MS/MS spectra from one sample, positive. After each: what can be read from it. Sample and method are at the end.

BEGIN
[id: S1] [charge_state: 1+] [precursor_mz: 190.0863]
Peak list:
• (118.065,39)
• (130.065,999) (C9H8N+)
• (144.081,110) (C10H10N+)
• (158.060,370) (C10H8NO+)
• (169.052,22)
• (172.075,55) (C11H10NO+)
• (190.086,334) (precursor)
END
[M+H]+ of C11H11NO2; best candidate, uncertain: 1-(1H-indol-3-yl)-2-methoxyethanone, COCC(=O)c1c[nH]c2ccccc12. Likely class: Indoles and derivatives. Retention 0.9 min.
Candidates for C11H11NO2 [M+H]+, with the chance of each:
- 1-(1H-indol-3-yl)-2-methoxyethanone, COCC(=O)c1c[nH]c2ccccc12, p=59%
- Indole-3-propionic acid, O=C(O)CCc1c[nH]c2ccccc12, p=3%
- none of these, p=38%

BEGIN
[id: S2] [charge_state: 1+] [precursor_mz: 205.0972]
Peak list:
• (82.029,25)
• (91.055,75) (C7H7+)
• (103.055,40)
• (114.043,84)
• (120.081,999) (C8H10N+)
• (131.049,112) (C9H7O+)
• (132.081,187) (C9H10N+)
• (148.076,57) (C9H10NO+)
• (160.075,47) (C10H10NO+)
• (177.102,120) (C10H13N2O+)
• (205.097,146) (precursor)
END
[M+H]+ of C11H12N2O2; a weak lead is O=C1CNC(=O)C(Cc2ccccc2)N1 or something close to it. Retention 1.5 min.
Candidates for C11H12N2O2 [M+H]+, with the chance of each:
- O=C1CNC(=O)C(Cc2ccccc2)N1, p=58%
- none of these, p=42%

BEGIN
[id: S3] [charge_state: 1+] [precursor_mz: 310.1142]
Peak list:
• (85.029,333) (C4H5O2+)
• (97.029,74) (C5H5O2+)
• (127.039,66) (C6H7O3+)
• (136.062,999) (C5H6N5+)
• (175.060,61) (C7H11O5+)
• (190.035,35)
• (219.261,75)
• (260.071,32)
END
[M+H]+ of C12H15N5O5; a weak lead is CC(=O)OC1C(CO)OC(n2cnc3c(N)ncnc32)C1O or something close to it. Retention 0.6 min.
Candidates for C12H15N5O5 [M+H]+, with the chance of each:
- CC(=O)OC1C(O)C(CO)OC1n1cnc2c(N)ncnc21, p=24%
- CC(=O)OC1C(CO)OC(n2cnc3c(N)ncnc32)C1O, p=16%
- none of these, p=60%

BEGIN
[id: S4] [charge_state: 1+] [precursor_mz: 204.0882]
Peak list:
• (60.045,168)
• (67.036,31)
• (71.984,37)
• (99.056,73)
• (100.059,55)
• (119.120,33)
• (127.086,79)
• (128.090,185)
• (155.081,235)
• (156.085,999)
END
The ion is C8H15N2O2S+. The selected precursor is its M+1 isotope peak. Retention 1.1 min.

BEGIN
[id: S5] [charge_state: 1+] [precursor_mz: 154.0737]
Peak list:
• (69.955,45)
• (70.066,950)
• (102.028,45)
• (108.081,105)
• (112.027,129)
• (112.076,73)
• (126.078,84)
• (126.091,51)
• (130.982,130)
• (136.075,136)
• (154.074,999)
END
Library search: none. Formula: undetermined. Losses from the precursor: C3H6 to 112.027. Fragments with one fitting formula: 112.076 C6H10NO+. Retention 1.5 min.

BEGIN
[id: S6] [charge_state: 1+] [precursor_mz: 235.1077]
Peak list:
• (57.070,96) (C4H9+)
• (70.003,25)
• (70.065,62) (C4H8N+)
• (72.045,44) (C3H6NO+)
• (86.863,26)
• (91.055,46) (C7H7+)
• (107.049,999) (C7H7O+)
• (110.071,166)
• (119.049,41) (C8H7O+)
• (121.065,33)
• (129.066,305) (C5H9N2O2+)
• (136.076,884) (C8H10NO+)
• (162.091,96) (C10H12NO+)
• (179.106,85) (C11H15O2+)
• (190.086,40)
• (190.781,30)
• (207.112,85) (C11H15N2O2+)
• (217.845,28)
• (224.165,57)
• (224.187,34)
• (232.884,27)
END
[M+H]+ of C12H14N2O3; a weak lead is cyclo(L-Tyr-Ala), CC1NC(=O)C(Cc2ccc(O)cc2)NC1=O or something close to it. Likely class: Carboxylic acids and derivatives. Retention 0.6 min.
Candidates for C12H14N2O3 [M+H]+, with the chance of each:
- cyclo(L-Tyr-Ala), CC1NC(=O)C(Cc2ccc(O)cc2)NC1=O, p=68%
- CC(O)C1=NC(Cc2ccc(O)cc2)C(=O)N1 (in silico), p=3%
- none of these, p=29%

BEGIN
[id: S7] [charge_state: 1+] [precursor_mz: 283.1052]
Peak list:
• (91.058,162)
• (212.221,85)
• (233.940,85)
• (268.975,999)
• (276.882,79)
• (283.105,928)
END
The ion is C14H16N2NaO3+. This ion alone may not settle the call. Some main peaks are unassigned, so the spectrum may be mixed. Retention 1.4 min.

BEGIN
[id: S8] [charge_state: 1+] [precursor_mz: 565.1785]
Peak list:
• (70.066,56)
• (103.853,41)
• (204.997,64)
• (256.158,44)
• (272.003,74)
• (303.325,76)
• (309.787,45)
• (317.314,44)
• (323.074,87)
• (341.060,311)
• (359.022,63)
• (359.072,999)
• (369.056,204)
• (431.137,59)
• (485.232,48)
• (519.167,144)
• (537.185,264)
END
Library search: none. Formula: undetermined. Losses from the precursor: CO to 537.185. Fragments with one fitting formula: 70.066 C4H8N+. Retention 1.6 min.

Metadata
Organism or sample type: Escherichia coli
Mass spectrometer: Q Exactive HF
Preparation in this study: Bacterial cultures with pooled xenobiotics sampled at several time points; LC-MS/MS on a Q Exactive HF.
Time: time point 4
Method: Q Exactive HF
Dataset: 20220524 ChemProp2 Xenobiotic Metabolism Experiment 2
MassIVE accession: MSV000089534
